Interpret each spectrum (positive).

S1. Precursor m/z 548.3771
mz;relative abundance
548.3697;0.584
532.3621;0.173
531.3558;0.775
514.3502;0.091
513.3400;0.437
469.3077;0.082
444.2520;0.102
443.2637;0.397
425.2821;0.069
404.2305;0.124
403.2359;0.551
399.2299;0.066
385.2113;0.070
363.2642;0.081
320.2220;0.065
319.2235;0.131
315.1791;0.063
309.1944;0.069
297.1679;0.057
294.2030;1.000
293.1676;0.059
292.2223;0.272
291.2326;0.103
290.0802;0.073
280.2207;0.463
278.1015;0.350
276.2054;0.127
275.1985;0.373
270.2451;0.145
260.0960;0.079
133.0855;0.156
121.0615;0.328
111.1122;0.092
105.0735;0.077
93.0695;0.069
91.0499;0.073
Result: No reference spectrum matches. No formula scored well. Mass differences fit H2O + NH3 to 513.3400. tR 16.7 min.

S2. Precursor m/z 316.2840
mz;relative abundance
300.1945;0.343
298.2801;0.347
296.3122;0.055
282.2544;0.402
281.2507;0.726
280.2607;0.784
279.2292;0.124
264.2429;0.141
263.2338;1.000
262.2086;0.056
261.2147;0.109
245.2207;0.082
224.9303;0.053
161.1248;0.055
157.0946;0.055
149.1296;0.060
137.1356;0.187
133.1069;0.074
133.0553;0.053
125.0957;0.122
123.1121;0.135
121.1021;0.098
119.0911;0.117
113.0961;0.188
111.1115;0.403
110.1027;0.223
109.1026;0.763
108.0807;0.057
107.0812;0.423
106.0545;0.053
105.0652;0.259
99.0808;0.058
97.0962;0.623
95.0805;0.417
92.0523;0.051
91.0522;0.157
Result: Ion formula probably C18H38NO3+. tR 16.7 min.

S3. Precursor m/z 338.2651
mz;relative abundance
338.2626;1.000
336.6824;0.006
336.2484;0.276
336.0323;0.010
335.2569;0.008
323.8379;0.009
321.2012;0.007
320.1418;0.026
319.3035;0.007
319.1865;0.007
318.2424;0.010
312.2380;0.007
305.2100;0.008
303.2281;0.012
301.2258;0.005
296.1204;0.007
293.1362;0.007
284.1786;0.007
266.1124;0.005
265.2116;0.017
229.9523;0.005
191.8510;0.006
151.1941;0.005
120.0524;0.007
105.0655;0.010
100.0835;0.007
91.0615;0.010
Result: Ion formula probably C18H37NNaO3+. This ion alone may not settle the call. tR 16.7 min.

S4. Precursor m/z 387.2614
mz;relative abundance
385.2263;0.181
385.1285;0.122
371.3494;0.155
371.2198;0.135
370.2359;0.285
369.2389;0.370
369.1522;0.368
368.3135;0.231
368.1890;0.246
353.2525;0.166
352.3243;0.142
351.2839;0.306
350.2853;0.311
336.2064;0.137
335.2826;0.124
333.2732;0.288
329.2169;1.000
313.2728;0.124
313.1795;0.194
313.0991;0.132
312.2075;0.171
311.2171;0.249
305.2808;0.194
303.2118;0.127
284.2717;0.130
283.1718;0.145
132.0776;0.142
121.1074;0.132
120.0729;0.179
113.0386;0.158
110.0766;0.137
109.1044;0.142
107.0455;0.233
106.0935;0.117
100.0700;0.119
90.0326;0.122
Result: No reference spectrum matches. No formula scored well. Mass differences fit NH3 to 370.2359, HCl to 351.2839. tR 16.7 min.

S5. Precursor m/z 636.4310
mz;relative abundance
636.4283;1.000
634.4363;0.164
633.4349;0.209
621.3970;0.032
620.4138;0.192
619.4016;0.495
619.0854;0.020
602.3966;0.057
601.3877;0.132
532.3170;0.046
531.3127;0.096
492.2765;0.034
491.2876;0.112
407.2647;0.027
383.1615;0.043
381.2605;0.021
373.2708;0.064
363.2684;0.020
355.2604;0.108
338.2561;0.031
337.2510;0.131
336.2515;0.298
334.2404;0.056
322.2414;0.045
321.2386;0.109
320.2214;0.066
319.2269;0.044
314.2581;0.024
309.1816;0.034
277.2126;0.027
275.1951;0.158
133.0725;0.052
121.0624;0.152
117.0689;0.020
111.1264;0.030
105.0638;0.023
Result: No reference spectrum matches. No formula scored well. Mass differences fit NH3 to 619.4016, H2O + NH3 to 601.3877. tR 16.8 min.

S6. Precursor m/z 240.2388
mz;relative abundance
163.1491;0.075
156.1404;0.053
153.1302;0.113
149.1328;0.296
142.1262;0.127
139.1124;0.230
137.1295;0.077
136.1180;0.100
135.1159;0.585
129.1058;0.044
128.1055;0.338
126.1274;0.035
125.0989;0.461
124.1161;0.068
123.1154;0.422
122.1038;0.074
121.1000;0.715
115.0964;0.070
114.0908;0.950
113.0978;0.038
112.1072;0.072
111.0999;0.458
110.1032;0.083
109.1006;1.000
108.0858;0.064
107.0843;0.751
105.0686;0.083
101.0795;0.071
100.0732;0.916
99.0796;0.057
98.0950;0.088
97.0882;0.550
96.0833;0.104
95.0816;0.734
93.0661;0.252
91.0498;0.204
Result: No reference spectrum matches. No formula scored well. tR 16.8 min.

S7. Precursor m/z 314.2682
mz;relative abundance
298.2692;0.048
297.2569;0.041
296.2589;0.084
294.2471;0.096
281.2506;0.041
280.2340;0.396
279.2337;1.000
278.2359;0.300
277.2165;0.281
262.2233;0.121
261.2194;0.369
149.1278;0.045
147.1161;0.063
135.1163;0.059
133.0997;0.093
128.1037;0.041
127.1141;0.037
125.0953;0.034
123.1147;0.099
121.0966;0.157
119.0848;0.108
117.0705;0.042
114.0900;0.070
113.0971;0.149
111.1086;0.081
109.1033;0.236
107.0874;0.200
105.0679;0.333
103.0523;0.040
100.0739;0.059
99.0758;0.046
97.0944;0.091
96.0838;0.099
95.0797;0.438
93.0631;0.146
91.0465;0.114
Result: Ion formula probably C18H36NO3+. Much of the strong signal is not assigned to this ion. tR 16.8 min.

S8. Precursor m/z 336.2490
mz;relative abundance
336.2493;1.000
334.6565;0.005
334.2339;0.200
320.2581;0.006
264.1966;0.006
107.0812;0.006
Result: Ion formula probably C18H35NNaO3+. This ion alone may not settle the call. tR 16.8 min.

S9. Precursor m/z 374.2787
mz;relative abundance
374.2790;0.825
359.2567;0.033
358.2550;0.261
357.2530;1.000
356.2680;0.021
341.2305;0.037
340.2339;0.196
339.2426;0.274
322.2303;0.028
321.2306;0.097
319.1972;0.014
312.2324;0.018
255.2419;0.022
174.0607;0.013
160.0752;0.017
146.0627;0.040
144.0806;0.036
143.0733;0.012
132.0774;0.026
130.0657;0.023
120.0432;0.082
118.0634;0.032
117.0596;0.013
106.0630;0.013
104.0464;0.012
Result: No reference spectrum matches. Tentative formulas, best first: C22H36N3O2+, score 0.88; C20H37N3NaO2+, score 0.12. If right, neutral C22H35N3O2, [M+H]+. Under C22H36N3O2+: peaks explained: 357.2530 C22H33N2O2+, 340.2339 C21H30N3O+, 339.2426 C22H31N2O+, 321.2306 C22H29N2+, 120.0432 C7H6NO+. Mass differences fit NH3 to 357.2530, H2O + NH3 to 339.2426. tR 16.9 min.

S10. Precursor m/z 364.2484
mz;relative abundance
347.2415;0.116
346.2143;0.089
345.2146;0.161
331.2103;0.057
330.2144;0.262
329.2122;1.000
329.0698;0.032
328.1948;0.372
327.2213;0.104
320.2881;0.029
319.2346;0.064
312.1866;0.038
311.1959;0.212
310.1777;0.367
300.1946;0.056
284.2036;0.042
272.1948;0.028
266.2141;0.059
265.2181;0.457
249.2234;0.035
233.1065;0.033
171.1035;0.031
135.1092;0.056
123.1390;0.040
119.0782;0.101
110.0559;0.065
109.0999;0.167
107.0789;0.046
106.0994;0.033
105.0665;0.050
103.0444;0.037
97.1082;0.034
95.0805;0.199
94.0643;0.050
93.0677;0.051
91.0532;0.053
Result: Ion formula probably C21H34NO4+. tR 16.9 min.
Peak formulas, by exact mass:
m/z 91.0532 C7H7+
m/z 93.0677 C7H9+
m/z 94.0643 C6H8N+
m/z 109.0999 C8H13+
m/z 265.2181 C17H29O2+ loss of C4H5NO2
m/z 300.1946 C19H26NO2+ loss of C2H8O2
m/z 311.1959 C21H27O2+ loss of 2 H2O + NH3
m/z 329.2122 C21H29O3+ loss of H2O + NH3

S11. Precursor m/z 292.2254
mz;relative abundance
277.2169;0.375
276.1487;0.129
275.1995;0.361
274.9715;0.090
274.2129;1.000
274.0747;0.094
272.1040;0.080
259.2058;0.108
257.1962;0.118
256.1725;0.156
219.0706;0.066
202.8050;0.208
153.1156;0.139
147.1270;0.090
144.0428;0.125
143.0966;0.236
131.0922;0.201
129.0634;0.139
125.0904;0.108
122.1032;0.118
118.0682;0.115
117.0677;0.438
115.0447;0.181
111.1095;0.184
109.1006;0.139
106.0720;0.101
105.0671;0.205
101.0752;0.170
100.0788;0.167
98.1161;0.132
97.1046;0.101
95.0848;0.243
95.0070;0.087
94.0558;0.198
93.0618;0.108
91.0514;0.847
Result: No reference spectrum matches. No formula scored well. Mass differences fit NH3 to 275.1995, H2O to 274.2129. tR 17.0 min.

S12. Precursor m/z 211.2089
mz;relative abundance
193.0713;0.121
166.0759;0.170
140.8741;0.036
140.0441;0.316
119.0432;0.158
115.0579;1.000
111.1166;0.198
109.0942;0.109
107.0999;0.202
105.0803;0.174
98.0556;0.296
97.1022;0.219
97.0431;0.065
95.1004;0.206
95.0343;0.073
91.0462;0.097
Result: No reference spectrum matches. No formula scored well. Fragments with one fitting formula: 97.1022 C7H13+. tR 17.0 min.

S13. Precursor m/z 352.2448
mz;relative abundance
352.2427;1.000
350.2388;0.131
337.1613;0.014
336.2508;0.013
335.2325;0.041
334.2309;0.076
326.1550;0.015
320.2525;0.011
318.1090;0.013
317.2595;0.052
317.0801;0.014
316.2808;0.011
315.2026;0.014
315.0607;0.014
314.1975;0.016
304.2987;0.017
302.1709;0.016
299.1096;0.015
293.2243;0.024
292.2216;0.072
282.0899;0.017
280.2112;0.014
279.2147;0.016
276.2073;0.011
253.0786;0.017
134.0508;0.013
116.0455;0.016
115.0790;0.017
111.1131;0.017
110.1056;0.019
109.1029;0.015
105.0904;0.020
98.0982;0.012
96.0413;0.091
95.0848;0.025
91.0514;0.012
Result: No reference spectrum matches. No formula scored well. Mass differences fit H2O to 334.2309, C2H4O2 to 292.2216. Fragments with one fitting formula: 105.0904 C5H13O2+. tR 17.0 min.

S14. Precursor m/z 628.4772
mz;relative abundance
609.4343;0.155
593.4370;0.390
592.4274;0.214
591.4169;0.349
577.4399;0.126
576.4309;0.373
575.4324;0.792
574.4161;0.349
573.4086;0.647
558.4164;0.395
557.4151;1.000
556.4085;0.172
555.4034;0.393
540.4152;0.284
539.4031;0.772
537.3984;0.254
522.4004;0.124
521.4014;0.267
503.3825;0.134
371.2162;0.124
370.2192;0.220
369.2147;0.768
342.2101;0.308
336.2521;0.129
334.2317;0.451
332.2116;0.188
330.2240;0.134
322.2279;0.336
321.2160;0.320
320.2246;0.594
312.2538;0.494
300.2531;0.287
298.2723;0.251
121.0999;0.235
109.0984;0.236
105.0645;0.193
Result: Ion formula probably C35H66NO8+. tR 17.1 min.
Peak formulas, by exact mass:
m/z 121.0999 C9H13+
m/z 298.2723 C18H36NO2+
m/z 300.2531 C17H34NO3+
m/z 312.2538 C18H34NO3+
m/z 321.2160 C23H29O+
m/z 336.2521 C20H34NO3+
m/z 342.2101 C14H32NO8+
m/z 521.4014 C28H57O8+
m/z 522.4004 C27H56NO8+
m/z 539.4031 C35H55O4+ loss of H11NO4
m/z 557.4151 C35H57O5+ loss of H9NO3
m/z 575.4324 C35H59O6+ loss of 2 H2O + NH3
m/z 593.4370 C35H61O7+ loss of H2O + NH3

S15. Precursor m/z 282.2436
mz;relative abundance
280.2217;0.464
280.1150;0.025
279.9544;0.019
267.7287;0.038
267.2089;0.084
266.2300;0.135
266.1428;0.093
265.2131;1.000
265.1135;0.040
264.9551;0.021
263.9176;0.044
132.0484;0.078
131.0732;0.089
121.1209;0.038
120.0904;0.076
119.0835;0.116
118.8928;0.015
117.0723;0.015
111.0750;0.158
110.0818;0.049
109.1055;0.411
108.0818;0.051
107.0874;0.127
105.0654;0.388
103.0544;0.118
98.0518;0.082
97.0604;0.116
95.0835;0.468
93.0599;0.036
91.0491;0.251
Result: Ion formula probably C17H32NO2+. Much of the strong signal is not assigned to this ion. tR 17.1 min.

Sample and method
Source: Bacteria (unidentified marine isolate)
MS platform: micrOTOF-Q II
Preparation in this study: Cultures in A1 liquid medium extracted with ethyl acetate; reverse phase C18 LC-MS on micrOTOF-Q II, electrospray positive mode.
Sample metadata: medium: A1 liquid medium; extract: ethyl acetate; method: C18 reverse phase, ESI positive, micrOTOF-Q II; material: bacterial culture extract; insecticidal activity class: C
Study: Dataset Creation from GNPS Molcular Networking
